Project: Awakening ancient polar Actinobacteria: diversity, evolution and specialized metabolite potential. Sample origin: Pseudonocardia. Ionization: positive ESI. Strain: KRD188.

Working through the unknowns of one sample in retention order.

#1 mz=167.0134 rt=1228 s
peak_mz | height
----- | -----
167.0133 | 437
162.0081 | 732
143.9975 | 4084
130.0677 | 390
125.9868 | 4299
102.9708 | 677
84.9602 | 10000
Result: Reads as inorganic or metal-containing ion. Confidence 0.80.

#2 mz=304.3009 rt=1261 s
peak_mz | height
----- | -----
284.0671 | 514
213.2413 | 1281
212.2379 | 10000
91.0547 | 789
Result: Composition C21H38N+; not identified further. Class: Benzene and substituted derivatives. This scan alone may not settle the call. Confidence 0.96.
Annotated peaks: 212.2379: C14H30N+ (loss of C7H8); 91.0547: C7H7+

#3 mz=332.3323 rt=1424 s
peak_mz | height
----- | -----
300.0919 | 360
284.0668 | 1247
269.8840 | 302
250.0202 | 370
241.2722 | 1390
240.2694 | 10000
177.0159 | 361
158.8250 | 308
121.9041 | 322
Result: Likely Benzyl-dimethyl-tetradecylammonium, CCCCCCCCCCCCCC[N+](C)(C)Cc1ccccc1 or a close isomer (C23H42N, [M]+). Class: Benzene and substituted derivatives. This scan alone may not settle the call. Confidence 0.86.
Annotated peaks: 240.2694: C16H34N+ (loss of C7H8)
Possible structures for C23H42N [M]+ (probability): Benzyl-dimethyl-tetradecylammonium, CCCCCCCCCCCCCC[N+](C)(C)Cc1ccccc1 86%; other 14%

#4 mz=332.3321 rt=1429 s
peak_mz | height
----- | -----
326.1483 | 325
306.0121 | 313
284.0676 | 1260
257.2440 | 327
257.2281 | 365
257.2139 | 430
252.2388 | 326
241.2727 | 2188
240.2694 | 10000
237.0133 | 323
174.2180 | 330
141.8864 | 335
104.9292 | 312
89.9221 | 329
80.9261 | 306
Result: Likely Benzyl-dimethyl-tetradecylammonium, CCCCCCCCCCCCCC[N+](C)(C)Cc1ccccc1 or a close isomer (C23H42N, [M]+). Class: Benzene and substituted derivatives. This scan alone may not settle the call. Confidence 0.86.
Annotated peaks: 240.2694: C16H34N+ (loss of C7H8)
Possible structures for C23H42N [M]+ (probability): Benzyl-dimethyl-tetradecylammonium, CCCCCCCCCCCCCC[N+](C)(C)Cc1ccccc1 86%; other 14%

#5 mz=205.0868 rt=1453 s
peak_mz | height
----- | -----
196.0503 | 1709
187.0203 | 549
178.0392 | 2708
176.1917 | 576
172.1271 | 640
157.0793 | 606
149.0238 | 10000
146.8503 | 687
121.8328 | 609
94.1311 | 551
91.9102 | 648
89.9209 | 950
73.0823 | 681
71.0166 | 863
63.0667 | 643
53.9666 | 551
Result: Best ion formula, uncertain: C12H13O3+. Confidence 0.80.
Annotated peaks: 149.0238: C8H5O3+ (loss of C4H8)

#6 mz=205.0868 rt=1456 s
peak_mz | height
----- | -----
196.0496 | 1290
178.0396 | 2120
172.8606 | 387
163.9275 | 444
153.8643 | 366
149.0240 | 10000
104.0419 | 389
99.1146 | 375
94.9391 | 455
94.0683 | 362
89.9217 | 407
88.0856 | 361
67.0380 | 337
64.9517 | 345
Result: Composition C12H13O3+; not identified further. This scan alone may not settle the call. Confidence 0.91.
Annotated peaks: 149.0240: C8H5O3+ (loss of C4H8)

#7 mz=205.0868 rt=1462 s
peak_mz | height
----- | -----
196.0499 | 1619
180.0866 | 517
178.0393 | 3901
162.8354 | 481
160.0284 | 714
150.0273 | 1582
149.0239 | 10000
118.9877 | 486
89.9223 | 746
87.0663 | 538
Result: Composition C12H13O3+; not identified further. This scan alone may not settle the call. Confidence 0.92.
Annotated peaks: 149.0239: C8H5O3+ (loss of C4H8)

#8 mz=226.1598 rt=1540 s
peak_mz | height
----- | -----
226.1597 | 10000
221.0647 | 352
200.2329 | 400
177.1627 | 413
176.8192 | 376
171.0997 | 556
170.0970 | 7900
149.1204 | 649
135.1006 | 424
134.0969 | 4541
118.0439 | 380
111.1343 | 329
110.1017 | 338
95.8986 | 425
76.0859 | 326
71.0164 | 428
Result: Composition C16H20N+; not identified further. This scan alone may not settle the call. Confidence 0.97.
Annotated peaks: 226.1597: C16H20N+ precursor; 170.0970: C12H12N+ (loss of C4H8); 134.0969: C9H12N+ (loss of C7H8)

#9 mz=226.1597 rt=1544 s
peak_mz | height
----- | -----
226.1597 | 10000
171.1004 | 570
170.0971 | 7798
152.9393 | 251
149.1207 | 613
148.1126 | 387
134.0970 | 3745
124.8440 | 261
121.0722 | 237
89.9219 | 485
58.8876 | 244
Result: Composition C16H20N+; not identified further. This scan alone may not settle the call. Confidence 0.97.
Annotated peaks: 226.1597: C16H20N+ precursor; 170.0971: C12H12N+ (loss of C4H8); 148.1126: C10H14N+ (loss of C6H6); 134.0970: C9H12N+ (loss of C7H8)

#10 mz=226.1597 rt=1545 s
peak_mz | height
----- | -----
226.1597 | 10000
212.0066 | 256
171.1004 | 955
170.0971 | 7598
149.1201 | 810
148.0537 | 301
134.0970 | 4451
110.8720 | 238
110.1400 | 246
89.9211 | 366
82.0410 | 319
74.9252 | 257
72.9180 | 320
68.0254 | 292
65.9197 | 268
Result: Composition C16H20N+; not identified further. This scan alone may not settle the call. Confidence 0.97.
Annotated peaks: 226.1597: C16H20N+ precursor; 170.0971: C12H12N+ (loss of C4H8); 149.1201: C10H15N+•; 134.0970: C9H12N+ (loss of C7H8)

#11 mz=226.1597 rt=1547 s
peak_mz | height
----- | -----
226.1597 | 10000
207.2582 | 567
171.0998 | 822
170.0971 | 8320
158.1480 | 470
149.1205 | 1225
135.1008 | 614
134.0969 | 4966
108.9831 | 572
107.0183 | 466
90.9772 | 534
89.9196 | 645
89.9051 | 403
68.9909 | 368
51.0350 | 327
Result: Composition C16H20N+; not identified further. This scan alone may not settle the call. Confidence 0.97.
Annotated peaks: 226.1597: C16H20N+ precursor; 170.0971: C12H12N+ (loss of C4H8); 149.1205: C10H15N+•; 134.0969: C9H12N+ (loss of C7H8)

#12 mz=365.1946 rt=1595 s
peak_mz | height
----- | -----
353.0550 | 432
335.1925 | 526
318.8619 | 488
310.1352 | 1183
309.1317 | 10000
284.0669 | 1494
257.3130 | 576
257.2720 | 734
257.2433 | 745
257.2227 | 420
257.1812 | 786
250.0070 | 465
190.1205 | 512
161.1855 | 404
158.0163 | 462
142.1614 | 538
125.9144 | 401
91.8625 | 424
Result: Best ion formula, uncertain: C18H30NaO6+. This scan alone may not settle the call. Confidence 0.81.
Annotated peaks: 309.1317: C14H22NaO6+ (loss of C4H8)

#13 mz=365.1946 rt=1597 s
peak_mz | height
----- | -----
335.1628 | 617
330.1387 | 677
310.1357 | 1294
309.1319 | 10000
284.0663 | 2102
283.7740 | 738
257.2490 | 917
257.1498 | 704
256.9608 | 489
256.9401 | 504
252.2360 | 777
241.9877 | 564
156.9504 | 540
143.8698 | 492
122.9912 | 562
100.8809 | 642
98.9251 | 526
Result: Best ion formula, uncertain: C18H30NaO6+. This scan alone may not settle the call. Confidence 0.79.
Annotated peaks: 309.1319: C14H22NaO6+ (loss of C4H8)
Possible structures for C18H30O6 [M+Na]+ (probability): tributyl (Z)-prop-1-ene-1,2,3-tricarboxylate, CCCCOC(=O)C=C(CC(=O)OCCCC)C(=O)OCCCC 8%; tris(2-methylpropyl) (E)-prop-1-ene-1,2,3-tricarboxylate, CC(C)COC(=O)C=C(CC(=O)OCC(C)C)C(=O)OCC(C)C 3%; other 89%

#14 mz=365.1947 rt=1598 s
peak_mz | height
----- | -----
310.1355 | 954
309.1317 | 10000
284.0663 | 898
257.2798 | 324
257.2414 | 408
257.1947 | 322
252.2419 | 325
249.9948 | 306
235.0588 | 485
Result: Best ion formula, uncertain: C18H30NaO6+. This scan alone may not settle the call. Confidence 0.79.
Annotated peaks: 309.1317: C14H22NaO6+ (loss of C4H8); 235.0588: C10H12NaO5+
Possible structures for C18H30O6 [M+Na]+ (probability): tributyl (Z)-prop-1-ene-1,2,3-tricarboxylate, CCCCOC(=O)C=C(CC(=O)OCCCC)C(=O)OCCCC 8%; tris(2-methylpropyl) (E)-prop-1-ene-1,2,3-tricarboxylate, CC(C)COC(=O)C=C(CC(=O)OCC(C)C)C(=O)OCC(C)C 3%; other 89%

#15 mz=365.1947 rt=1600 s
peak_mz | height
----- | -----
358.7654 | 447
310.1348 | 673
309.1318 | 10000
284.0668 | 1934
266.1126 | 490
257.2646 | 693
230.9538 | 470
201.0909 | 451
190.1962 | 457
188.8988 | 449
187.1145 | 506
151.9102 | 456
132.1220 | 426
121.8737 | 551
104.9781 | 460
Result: Best ion formula, uncertain: C18H30NaO6+. This scan alone may not settle the call. Confidence 0.79.
Annotated peaks: 309.1318: C14H22NaO6+ (loss of C4H8)
Possible structures for C18H30O6 [M+Na]+ (probability): tributyl (Z)-prop-1-ene-1,2,3-tricarboxylate, CCCCOC(=O)C=C(CC(=O)OCCCC)C(=O)OCCCC 8%; tris(2-methylpropyl) (E)-prop-1-ene-1,2,3-tricarboxylate, CC(C)COC(=O)C=C(CC(=O)OCC(C)C)C(=O)OCC(C)C 3%; other 89%

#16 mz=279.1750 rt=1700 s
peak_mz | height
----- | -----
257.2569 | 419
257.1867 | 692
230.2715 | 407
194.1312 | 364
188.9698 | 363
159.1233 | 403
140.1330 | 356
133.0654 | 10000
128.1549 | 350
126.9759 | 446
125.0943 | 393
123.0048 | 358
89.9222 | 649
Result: Best ion formula, uncertain: C20H23O+. This scan alone may not settle the call. Confidence 0.81.
Annotated peaks: 133.0654: C9H9O+

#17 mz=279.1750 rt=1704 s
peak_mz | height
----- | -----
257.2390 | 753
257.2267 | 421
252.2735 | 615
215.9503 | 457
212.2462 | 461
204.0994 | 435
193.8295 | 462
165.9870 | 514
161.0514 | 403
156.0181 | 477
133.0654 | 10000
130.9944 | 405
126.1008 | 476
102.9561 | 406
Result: Best ion formula, uncertain: C20H23O+. This scan alone may not settle the call. Confidence 0.82.
Annotated peaks: 133.0654: C9H9O+

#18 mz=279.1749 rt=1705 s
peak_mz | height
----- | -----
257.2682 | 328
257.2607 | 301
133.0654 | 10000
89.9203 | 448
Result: Best ion formula, uncertain: C20H23O+. This scan alone may not settle the call. Confidence 0.81.
Annotated peaks: 133.0654: C9H9O+

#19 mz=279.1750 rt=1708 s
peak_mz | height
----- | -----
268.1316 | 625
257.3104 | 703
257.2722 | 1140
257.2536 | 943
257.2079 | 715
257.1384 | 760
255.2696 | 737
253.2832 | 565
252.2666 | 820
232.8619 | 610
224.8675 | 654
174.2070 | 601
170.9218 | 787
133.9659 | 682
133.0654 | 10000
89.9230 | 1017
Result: Best ion formula, uncertain: C20H23O+. This scan alone may not settle the call. Confidence 0.81.
Annotated peaks: 133.0654: C9H9O+

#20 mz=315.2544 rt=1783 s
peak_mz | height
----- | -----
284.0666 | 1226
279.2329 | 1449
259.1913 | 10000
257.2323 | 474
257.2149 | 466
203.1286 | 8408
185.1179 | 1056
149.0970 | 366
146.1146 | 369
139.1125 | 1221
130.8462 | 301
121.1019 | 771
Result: Likely Dibutyl sebacate, CCCCOC(=O)CCCCCCCCC(=O)OCCCC (C18H34O4, [M+H]+). Class: Fatty Acyls. Confidence 0.84.
Annotated peaks: 279.2329: C18H31O2+ (loss of 2 H2O); 259.1913: C14H27O4+ from *OC(=O)CCCCCCCCC(=O)OCCCC; 203.1286: C10H19O4+; 185.1179: C10H17O3+; 139.1125: C9H15O+; 121.1019: C9H13+
Possible structures for C18H34O4 [M+H]+ (probability): Dibutyl sebacate, CCCCOC(=O)CCCCCCCCC(=O)OCCCC 84%; other 16%

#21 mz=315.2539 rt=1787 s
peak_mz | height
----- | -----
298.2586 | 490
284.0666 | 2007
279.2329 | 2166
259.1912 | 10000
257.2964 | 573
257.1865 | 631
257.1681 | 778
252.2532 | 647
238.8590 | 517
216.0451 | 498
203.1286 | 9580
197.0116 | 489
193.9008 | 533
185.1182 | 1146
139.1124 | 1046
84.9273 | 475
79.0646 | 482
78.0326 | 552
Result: Mass differences fit 2 H2O to 279.2329, C4H8 to 259.1912. Tentative formulas, best first: C18H35O4+, score 0.66. Top candidate: [M+H]+ of C18H34O4. Under C18H35O4+: peaks explained: 279.2329 C18H31O2+, 259.1912 C14H27O4+, 203.1286 C10H19O4+, 185.1182 C10H17O3+, 139.1124 C9H15O+. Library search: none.

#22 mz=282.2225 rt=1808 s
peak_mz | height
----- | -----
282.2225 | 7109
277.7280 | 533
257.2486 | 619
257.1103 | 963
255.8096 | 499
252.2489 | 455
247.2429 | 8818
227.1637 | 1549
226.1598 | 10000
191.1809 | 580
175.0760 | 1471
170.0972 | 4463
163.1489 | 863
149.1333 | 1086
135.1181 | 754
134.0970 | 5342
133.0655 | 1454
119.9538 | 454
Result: Mass differences fit C4H8 to 226.1598. By mass alone: 170.0972 C12H12N+, 163.1489 C12H19+, 149.1333 C11H17+, 134.0970 C9H12N+. Formula: undetermined. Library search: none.

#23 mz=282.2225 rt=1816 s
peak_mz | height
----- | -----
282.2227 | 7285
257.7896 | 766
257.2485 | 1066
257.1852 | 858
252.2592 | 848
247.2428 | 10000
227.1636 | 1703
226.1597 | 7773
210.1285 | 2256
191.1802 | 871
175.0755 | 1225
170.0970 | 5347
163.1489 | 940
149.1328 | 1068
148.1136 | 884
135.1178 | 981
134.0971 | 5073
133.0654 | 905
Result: Ion C20H28N+, likely [M+H]+ of C20H27N; structure open. Class: Benzene and substituted derivatives. Confidence 0.95.
Annotated peaks: 282.2227: C20H28N+ precursor; 226.1597: C16H20N+ (loss of C4H8); 210.1285: C15H16N+ (loss of C5H12); 191.1802: C14H23+ (loss of C6H5N); 170.0970: C12H12N+; 163.1489: C12H19+; 149.1328: C11H17+; 135.1178: C10H15+; 134.0971: C9H12N+
Possible structures for C20H27N [M+H]+ (probability): DBDPA, CC(C)(C)c1ccc(Nc2ccc(C(C)(C)C)cc2)cc1 28%; other 72%

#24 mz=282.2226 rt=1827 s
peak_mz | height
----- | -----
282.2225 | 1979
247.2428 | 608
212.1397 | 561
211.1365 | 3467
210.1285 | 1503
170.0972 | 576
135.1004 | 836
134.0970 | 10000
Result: Tentatively N-phenyl-4-(2,4,4-trimethylpentan-2-yl)aniline, CC(C)(C)CC(C)(C)c1ccc(Nc2ccccc2)cc1 (C20H27N, [M+H]+). Class: Benzene and substituted derivatives. Confidence 0.57.
Annotated peaks: 282.2225: C20H28N+ precursor; 211.1365: C15H17N+•; 210.1285: C15H16N+ (loss of C5H12); 170.0972: C12H12N+; 134.0970: C9H12N+
Possible structures for C20H27N [M+H]+ (probability): N-phenyl-4-(2,4,4-trimethylpentan-2-yl)aniline, CC(C)(C)CC(C)(C)c1ccc(Nc2ccccc2)cc1 57%; DBDPA, CC(C)(C)c1ccc(Nc2ccc(C(C)(C)C)cc2)cc1 10%; 4-(2-methylheptan-2-yl)-N-phenylaniline, CCCCCC(C)(C)c1ccc(Nc2ccccc2)cc1 6%; other 27%

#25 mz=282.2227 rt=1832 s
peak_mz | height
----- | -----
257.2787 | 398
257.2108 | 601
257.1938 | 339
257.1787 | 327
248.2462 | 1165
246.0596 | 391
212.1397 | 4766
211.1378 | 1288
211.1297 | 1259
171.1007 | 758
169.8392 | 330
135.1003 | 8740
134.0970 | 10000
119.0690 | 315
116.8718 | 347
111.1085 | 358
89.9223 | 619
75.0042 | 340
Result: Ion C20H28N+, likely [M+H]+ of C20H27N; structure open. Some main peaks are unassigned, so the spectrum may be mixed.
